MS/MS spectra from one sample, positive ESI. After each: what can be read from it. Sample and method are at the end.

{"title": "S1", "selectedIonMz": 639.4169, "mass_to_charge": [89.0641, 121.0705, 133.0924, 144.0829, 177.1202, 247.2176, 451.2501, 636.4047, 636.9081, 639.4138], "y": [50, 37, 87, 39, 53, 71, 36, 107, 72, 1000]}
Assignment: Best ion formula, uncertain: C33H60NaO10+. A better scan would help confirm this. tR 7.0 min.

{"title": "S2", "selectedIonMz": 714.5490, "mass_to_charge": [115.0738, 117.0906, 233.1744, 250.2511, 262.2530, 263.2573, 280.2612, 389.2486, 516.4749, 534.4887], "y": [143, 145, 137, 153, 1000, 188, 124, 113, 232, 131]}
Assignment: Losses from the precursor: C6H12O6 to 534.4887. Fragment formulas: 516.4749 C34H62NO2+, 262.2530 C18H32N+, 250.2511 C17H32N+, 117.0906 C6H13O2+. Likely the lipid HexCer 34:2;O3 (C40H75NO9, [M+H]+). tR 9.3 min.

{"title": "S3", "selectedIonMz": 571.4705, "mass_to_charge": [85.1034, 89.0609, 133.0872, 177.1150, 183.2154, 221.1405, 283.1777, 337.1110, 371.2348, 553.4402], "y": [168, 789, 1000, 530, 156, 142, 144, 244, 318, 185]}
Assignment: Low-mass fragments fit 89.0609 C4H9O2+. Possible markers: 89.0609 (polyethylene glycol unit). Formula: undetermined. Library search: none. tR 7.6 min.

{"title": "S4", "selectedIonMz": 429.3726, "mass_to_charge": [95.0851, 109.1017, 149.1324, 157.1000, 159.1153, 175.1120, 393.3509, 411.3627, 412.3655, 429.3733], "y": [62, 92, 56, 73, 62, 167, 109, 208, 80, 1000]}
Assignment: Losses from the precursor: H2O to 411.3627, 2 H2O to 393.3509. Main product ions: 411.3627 C29H47O+, 393.3509 C29H45+, 175.1120 C12H15O+. [M+H]+ of C29H48O2; a weak lead is CCC(CCC(C)C1CCC2C3C(=O)C=C4CC(O)CCC4(C)C3CCC12C)C(C)C or something close to it. tR 9.4 min.
Structure candidates for C29H48O2 [M+H]+, most likely first: CCC(CCC(C)C1CCC2C3C(=O)C=C4CC(O)CCC4(C)C3CCC12C)C(C)C, p=0.35; CCC(CCC(C)C1CCC2C3C(C=O)=C4CC(O)CCC4(C)C3CCC12C)C(C)C, p=0.07; Stigmastane-3,6-dione, CCC(CCC(C)C1CCC2C3CC(=O)C4CC(=O)CCC4(C)C3CCC12C)C(C)C, p=0.05; not listed, p=0.53

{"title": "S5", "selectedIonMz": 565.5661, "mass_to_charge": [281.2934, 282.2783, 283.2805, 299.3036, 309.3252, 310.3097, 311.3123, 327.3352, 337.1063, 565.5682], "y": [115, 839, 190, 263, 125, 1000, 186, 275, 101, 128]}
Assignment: Peaks explained: 327.3352 C20H43N2O+, 310.3097 C20H40NO+, 282.2783 C18H36NO+. [M+H]+ of C36H72N2O2; probably N-[2-(hexadecanoylamino)ethyl]octadecanamide, CCCCCCCCCCCCCCCCCC(=O)NCCNC(=O)CCCCCCCCCCCCCCC or a near isomer. Likely class: Fatty Acyls. tR 9.3 min.
Structure candidates for C36H72N2O2 [M+H]+, most likely first: N-[2-(hexadecanoylamino)ethyl]octadecanamide, CCCCCCCCCCCCCCCCCC(=O)NCCNC(=O)CCCCCCCCCCCCCCC, p=0.73; not listed, p=0.27

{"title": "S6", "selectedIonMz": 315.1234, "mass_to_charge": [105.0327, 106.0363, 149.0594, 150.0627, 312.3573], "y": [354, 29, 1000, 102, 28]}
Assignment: Peaks explained: 149.0594 C9H9O2+, 105.0327 C7H5O+. [M+H]+ of C18H18O5; probably Diethylene glycol dibenzoate, O=C(OCCOCCOC(=O)c1ccccc1)c1ccccc1 or a near isomer. tR 9.5 min.
Structure candidates for C18H18O5 [M+H]+, most likely first: Diethylene glycol dibenzoate, O=C(OCCOCCOC(=O)c1ccccc1)c1ccccc1, p=0.42; not listed, p=0.58

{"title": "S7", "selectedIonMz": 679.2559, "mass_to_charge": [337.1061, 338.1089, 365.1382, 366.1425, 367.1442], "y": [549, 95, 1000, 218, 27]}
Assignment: Tentative formulas, best first: C33H43O15+ 0.17; C40H39O10+ 0.10. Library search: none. tR 8.8 min.

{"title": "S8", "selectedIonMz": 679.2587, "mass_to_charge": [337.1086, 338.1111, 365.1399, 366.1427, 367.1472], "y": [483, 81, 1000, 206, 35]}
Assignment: Tentative formulas, best first: C33H43O15+ 0.45; C31H44NaO15+ 0.12. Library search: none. tR 8.2 min.

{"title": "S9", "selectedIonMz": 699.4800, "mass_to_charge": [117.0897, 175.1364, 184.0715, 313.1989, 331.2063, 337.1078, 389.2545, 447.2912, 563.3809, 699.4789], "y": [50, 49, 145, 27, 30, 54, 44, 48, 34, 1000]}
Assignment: Tentatively the lipid PC 30:4 (C38H68NO8P, [M+H]+). What was isolated is the M+1 isotope of that ion. tR 9.0 min.

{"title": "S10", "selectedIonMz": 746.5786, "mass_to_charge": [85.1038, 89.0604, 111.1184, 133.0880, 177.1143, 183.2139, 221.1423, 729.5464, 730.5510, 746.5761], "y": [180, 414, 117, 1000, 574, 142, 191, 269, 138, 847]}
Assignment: Losses from the precursor: NH3 to 729.5464. Low-mass fragments fit 111.1184 C8H15+, 89.0604 C4H9O2+. Possible markers: 89.0604 (polyethylene glycol unit). Tentative formulas, best first: C41H80NO10+ 0.16. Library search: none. tR 7.3 min.

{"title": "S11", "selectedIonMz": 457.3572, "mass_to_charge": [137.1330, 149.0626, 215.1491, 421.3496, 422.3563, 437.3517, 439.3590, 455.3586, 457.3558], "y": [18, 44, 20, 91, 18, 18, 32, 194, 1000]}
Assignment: Best ion formula, uncertain: C30H47O3+. What was isolated is the M+2 isotope of that ion. tR 8.1 min.

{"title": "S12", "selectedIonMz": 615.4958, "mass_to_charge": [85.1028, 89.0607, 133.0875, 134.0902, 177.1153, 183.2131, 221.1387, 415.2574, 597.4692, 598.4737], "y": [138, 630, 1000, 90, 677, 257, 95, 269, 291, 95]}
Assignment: Low-mass fragments fit 89.0607 C4H9O2+, 85.1028 C6H13+. Possible markers: 89.0607 (polyethylene glycol unit). Tentative formulas, best first: C34H67N2O7+ 0.10. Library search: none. tR 7.5 min.

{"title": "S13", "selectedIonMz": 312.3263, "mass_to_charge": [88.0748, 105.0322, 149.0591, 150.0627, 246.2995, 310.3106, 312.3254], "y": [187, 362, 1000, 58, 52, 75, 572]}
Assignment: Best ion formula, uncertain: C20H42NO+. A better scan would help confirm this. tR 8.9 min.

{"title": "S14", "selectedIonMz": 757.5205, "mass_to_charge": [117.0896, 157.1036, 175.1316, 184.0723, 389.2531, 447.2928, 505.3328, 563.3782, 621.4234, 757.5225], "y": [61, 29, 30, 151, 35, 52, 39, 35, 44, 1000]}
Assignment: Best ion formula, uncertain: C42H75N2NaO6P+. This ion alone may not settle the call. tR 9.5 min.

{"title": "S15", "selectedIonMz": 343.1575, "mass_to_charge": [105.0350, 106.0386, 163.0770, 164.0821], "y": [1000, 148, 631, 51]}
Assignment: C20H23O5+; most likely C20H22O5 as [M+H]+. No structure assigned. A better scan would help confirm this. tR 7.8 min.
Structure candidates for C20H22O5 [M+H]+, most likely first: Di(propylene glycol) dibenzoate, CC(COCC(C)OC(=O)c1ccccc1)OC(=O)c1ccccc1, p=0.30; 3-(3-benzoyloxypropoxy)propyl benzoate, O=C(OCCCOCCCOC(=O)c1ccccc1)c1ccccc1, p=0.19; 2-(2-benzoyloxypropoxy)propyl benzoate, CC(COC(=O)c1ccccc1)OCC(C)OC(=O)c1ccccc1, p=0.11; 3-(2-benzoyloxypropoxy)propyl benzoate, CC(COCCCOC(=O)c1ccccc1)OC(=O)c1ccccc1, p=0.09; not listed, p=0.31

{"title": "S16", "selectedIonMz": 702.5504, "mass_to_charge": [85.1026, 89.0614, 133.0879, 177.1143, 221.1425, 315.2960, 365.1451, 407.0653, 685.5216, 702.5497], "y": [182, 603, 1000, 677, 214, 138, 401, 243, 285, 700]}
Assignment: Losses from the precursor: NH3 to 685.5216. Low-mass fragments fit 89.0614 C4H9O2+, 85.1026 C6H13+. Possible markers: 89.0614 (polyethylene glycol unit). Tentative formulas, best first: C39H76NO9+ 0.58. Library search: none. tR 7.3 min.

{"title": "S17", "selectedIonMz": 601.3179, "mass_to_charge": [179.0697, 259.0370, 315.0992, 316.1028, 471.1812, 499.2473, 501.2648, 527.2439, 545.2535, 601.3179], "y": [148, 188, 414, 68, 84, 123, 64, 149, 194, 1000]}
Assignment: Losses from the precursor: C4H8 to 545.2535. C28H51NaO10P+; most likely C28H51O10P as [M+Na]+. No structure assigned. A better scan would help confirm this. tR 8.3 min.

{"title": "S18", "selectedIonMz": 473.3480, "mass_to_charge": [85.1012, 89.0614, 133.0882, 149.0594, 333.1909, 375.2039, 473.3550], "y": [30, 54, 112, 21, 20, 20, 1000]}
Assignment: Low-mass fragments fit 89.0614 C4H9O2+, 85.1012 C6H13+. Possible markers: 89.0614 (polyethylene glycol unit). Formula: undetermined. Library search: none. tR 7.4 min.

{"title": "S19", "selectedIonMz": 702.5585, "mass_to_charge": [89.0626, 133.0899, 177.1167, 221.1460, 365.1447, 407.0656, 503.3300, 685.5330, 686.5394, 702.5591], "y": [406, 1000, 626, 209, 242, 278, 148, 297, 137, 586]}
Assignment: Losses from the precursor: NH3 to 685.5330. Formula: undetermined. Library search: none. tR 7.3 min.

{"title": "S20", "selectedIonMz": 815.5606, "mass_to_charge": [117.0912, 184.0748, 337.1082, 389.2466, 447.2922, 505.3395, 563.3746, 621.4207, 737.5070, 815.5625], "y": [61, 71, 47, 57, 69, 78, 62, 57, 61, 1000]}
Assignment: Losses from the precursor: C6H6 to 737.5070. Formula: undetermined. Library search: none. tR 9.8 min.

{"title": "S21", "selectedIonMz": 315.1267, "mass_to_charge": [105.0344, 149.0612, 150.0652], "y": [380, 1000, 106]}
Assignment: Peaks explained: 149.0612 C9H9O2+, 105.0344 C7H5O+. [M+H]+ of C18H18O5; probably Diethylene glycol dibenzoate, O=C(OCCOCCOC(=O)c1ccccc1)c1ccccc1 or a near isomer. tR 8.2 min.
Structure candidates for C18H18O5 [M+H]+, most likely first: Diethylene glycol dibenzoate, O=C(OCCOCCOC(=O)c1ccccc1)c1ccccc1, p=0.45; not listed, p=0.55

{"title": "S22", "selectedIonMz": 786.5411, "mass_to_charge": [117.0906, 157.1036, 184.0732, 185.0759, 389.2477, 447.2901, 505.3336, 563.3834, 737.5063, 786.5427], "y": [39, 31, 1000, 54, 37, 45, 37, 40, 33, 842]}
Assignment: Best ion formula, uncertain: C44H78NNaO7P+. This ion alone may not settle the call. tR 9.7 min.

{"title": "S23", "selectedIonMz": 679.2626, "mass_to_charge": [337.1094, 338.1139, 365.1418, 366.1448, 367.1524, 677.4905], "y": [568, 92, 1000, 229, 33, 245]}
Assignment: Tentative formulas, best first: C33H43O15+ 0.22. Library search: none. tR 7.6 min.

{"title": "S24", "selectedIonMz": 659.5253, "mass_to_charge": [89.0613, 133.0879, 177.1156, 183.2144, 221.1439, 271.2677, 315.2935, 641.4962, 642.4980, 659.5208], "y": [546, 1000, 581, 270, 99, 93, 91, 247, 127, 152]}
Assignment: Losses from the precursor: NH3 to 642.4980. Low-mass fragments fit 89.0613 C4H9O2+. Possible markers: 89.0613 (polyethylene glycol unit). Formula: undetermined. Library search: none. tR 7.5 min.

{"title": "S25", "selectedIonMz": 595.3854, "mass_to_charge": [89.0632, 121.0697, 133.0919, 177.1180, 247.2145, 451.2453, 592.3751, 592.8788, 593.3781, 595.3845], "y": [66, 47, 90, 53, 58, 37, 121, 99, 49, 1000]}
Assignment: Best ion formula, uncertain: C31H56NaO9+. A better scan would help confirm this. tR 7.0 min.

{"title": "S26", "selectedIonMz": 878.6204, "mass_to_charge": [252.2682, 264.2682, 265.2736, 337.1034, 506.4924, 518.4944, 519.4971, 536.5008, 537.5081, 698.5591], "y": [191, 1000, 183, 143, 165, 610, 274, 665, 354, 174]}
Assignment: Losses from the precursor: C6H12O6 to 698.5591. Fragment formulas: 698.5591 C40H76NO8+, 536.5008 C34H66NO3+, 518.4944 C34H64NO2+, 506.4924 C33H64NO2+, 264.2682 C18H34N+, 252.2682 C17H34N+. Tentatively the lipid Hex2Cer 34:1;O3 (C46H87NO14, [M+H]+). tR 9.4 min.

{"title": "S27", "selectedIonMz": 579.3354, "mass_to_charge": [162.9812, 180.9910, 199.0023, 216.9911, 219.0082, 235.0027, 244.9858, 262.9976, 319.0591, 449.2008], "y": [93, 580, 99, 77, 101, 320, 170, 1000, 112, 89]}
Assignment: Best ion formula, uncertain: C28H52O10P+. A better scan would help confirm this. tR 8.3 min.

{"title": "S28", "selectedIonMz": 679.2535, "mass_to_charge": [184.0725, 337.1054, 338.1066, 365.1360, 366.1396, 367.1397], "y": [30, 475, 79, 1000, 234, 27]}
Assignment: Tentative formulas, best first: C40H39O10+ 0.14. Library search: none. tR 9.3 min.

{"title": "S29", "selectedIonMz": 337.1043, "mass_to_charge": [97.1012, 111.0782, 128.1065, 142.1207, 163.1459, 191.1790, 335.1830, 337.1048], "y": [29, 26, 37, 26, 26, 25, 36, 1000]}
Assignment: Best ion formula, uncertain: C18H18NaO5+. A better scan would help confirm this. tR 9.6 min.

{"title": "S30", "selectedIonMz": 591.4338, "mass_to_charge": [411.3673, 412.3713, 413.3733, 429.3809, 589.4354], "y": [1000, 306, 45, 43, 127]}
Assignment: Losses from the precursor: C6H12O6 to 411.3673. Best ion formula, uncertain: C35H59O7+. A better scan would help confirm this. tR 8.0 min.

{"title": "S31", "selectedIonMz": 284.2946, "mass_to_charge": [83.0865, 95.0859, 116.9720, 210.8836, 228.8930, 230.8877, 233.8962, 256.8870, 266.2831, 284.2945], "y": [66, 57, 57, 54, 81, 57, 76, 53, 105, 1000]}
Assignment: Losses from the precursor: H2O to 266.2831. Peaks explained: 266.2831 C18H36N+, 95.0859 C7H11+, 83.0865 C6H11+. Ion formula C18H38NO+; adduct and structure open. Possibly formed in the source. tR 9.4 min.

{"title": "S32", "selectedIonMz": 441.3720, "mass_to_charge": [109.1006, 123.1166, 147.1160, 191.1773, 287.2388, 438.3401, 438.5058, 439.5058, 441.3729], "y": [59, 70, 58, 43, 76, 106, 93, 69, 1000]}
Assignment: Ion formula C30H49O2+; adduct and structure open. A better scan would help confirm this. tR 8.9 min.
Structure candidates for C30H48O2 [M+H]+, most likely first: 11-oxo-alpha-amyrin, CC1CCC2(C)CCC3(C)C(=CC(=O)C4C5(C)CCC(O)C(C)(C)C5CCC43C)C2C1C, p=0.19; 11-oxo-beta-amyrin, CC1(C)CCC2(C)CCC3(C)C(=CC(=O)C4C5(C)CCC(O)C(C)(C)C5CCC43C)C2C1, p=0.04; not listed, p=0.77

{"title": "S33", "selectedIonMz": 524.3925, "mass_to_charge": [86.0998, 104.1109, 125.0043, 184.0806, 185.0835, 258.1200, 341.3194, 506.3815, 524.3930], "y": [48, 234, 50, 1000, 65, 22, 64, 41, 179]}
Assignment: Tentative formulas, best first: C34H54NOS+ 0.19. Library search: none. tR 7.2 min.

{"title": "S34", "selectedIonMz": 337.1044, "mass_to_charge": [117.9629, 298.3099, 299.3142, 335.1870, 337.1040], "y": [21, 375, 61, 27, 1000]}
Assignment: Best ion formula, uncertain: C18H18NaO5+. A better scan would help confirm this. tR 9.1 min.

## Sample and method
Organism or sample type: Homo sapiens
MS platform: maXis
Preparation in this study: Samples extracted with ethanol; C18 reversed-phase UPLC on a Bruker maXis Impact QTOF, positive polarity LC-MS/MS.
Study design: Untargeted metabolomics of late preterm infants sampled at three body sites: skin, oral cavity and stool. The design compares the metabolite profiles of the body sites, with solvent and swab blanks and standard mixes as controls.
Method: C18 RP-UPLC maXis Impact positive mode
Clinical group: healthy late preterm infant
Material: feces
Repository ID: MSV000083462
